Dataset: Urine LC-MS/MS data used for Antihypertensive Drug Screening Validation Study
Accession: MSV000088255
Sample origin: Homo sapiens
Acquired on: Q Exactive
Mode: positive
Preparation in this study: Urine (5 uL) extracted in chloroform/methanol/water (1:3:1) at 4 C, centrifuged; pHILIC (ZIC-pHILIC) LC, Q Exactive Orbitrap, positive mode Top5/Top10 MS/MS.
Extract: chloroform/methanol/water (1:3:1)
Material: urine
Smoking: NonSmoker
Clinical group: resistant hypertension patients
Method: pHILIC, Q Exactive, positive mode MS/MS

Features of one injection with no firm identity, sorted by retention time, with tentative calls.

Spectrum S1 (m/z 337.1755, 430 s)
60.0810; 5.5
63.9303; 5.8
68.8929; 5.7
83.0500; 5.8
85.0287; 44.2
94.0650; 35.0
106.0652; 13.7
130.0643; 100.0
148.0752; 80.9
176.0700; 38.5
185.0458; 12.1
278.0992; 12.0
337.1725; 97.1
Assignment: Low-mass fragments fit 148.0752 C9H10NO+, 106.0652 C7H8N+, 94.0650 C6H8N+, 85.0287 C4H5O2+, 60.0810 C3H10N+. Possible markers: 85.0287 (the acylcarnitine marker). Formula: undetermined. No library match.

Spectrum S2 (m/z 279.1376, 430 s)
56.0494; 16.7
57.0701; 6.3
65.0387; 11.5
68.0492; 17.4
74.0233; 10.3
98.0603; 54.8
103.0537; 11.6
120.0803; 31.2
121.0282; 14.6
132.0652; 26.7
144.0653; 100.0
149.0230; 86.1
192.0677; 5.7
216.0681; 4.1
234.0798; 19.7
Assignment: Low-mass fragments fit 144.0653 C6H10NO3+, 132.0652 C5H10NO3+, 120.0803 C8H10N+, 98.0603 C5H8NO+, 74.0233 C2H4NO2+, 68.0492 C4H6N+, 65.0387 C5H5+, 57.0701 C4H9+, 56.0494 C3H6N+. Possible markers: 120.0803 (phenylalanine immonium). Formula: undetermined. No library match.

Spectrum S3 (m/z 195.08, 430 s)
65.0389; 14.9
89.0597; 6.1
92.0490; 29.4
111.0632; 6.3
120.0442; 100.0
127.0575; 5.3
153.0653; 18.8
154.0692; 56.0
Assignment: Low-mass fragments fit 89.0597 C4H9O2+, 65.0389 C5H5+. Formula: undetermined. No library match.

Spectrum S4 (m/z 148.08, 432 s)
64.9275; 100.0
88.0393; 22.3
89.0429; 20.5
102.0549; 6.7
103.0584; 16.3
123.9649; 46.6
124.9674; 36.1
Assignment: Tentative composition C5H11N2O3+. The selected precursor is its M+1 isotope peak.

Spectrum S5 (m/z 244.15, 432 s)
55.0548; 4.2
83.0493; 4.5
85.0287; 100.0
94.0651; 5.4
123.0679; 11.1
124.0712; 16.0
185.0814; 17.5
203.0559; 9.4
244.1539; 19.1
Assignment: Formula: undetermined. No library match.

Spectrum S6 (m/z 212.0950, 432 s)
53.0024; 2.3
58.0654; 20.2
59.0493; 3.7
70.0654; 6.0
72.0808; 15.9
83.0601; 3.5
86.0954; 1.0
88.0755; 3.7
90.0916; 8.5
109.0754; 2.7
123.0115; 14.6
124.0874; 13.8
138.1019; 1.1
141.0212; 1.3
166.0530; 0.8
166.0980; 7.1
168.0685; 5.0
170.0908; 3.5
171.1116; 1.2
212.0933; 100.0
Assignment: Low-mass fragments fit 124.0874 C6H10N3+, 90.0916 C4H12NO+, 88.0755 C4H10NO+, 83.0601 C4H7N2+, 72.0808 C4H10N+, 70.0654 C4H8N+, 59.0493 C3H7O+, 58.0654 C3H8N+. Possible markers: 70.0654 (proline immonium). Formula: undetermined. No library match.

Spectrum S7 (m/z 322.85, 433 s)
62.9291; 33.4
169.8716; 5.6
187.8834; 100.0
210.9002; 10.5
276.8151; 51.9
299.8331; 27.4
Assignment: Likely inorganic or metal-containing ion. Confidence 0.80.

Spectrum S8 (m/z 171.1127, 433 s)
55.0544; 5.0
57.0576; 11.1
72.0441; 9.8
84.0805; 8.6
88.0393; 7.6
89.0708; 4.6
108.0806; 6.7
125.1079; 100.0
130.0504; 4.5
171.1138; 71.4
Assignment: Low-mass fragments fit 108.0806 C7H10N+, 88.0393 C3H6NO2+, 84.0805 C5H10N+, 72.0441 C3H6NO+. Formula: undetermined. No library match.

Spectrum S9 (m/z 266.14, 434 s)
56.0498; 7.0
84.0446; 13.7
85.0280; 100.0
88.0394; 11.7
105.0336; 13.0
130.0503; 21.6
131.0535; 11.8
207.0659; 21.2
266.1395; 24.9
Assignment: Low-mass fragments fit 130.0503 C5H8NO3+, 88.0394 C3H6NO2+, 85.0280 C4H5O2+, 84.0446 C4H6NO+, 56.0498 C3H6N+. Formula: undetermined. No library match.

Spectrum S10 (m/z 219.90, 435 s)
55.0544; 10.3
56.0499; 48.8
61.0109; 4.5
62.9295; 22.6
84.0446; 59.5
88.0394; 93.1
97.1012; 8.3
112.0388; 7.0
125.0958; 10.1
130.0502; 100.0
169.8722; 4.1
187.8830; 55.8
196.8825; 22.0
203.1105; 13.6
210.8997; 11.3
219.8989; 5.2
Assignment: Likely inorganic or metal-containing ion. This scan alone may not settle the call. Confidence 0.78.

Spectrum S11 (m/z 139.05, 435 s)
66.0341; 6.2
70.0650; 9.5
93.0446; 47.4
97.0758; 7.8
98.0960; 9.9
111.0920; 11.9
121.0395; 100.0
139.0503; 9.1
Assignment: Low-mass fragments fit 93.0446 C5H5N2+, 66.0341 C4H4N+. Formula: undetermined. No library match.

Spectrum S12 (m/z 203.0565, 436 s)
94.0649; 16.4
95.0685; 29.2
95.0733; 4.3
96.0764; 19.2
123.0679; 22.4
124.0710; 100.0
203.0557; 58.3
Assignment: The ion is C8H12NO3S+. The selected precursor is its M+1 isotope peak.

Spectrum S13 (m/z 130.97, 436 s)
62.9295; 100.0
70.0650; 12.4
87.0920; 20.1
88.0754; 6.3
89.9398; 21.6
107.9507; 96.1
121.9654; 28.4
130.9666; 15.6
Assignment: Likely inorganic or metal-containing ion. Confidence 0.80.

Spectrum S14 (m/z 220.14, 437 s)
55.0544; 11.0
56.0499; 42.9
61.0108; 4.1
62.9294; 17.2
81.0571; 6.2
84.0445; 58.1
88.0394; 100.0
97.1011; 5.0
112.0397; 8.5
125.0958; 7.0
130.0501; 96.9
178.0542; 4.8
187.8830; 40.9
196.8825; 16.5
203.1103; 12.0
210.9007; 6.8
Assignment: Low-mass fragments fit 125.0958 C8H13O+, 97.1011 C7H13+. Formula: undetermined. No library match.

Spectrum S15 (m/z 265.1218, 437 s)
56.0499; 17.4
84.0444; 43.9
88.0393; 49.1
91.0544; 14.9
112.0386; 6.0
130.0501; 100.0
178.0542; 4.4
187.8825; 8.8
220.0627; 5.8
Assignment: Low-mass fragments fit 130.0501 C5H8NO3+, 91.0544 C7H7+, 88.0393 C3H6NO2+, 84.0444 C4H6NO+, 56.0499 C3H6N+. Possible markers: 84.0444 (glutamate or glutamine fragment). Formula: undetermined. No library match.
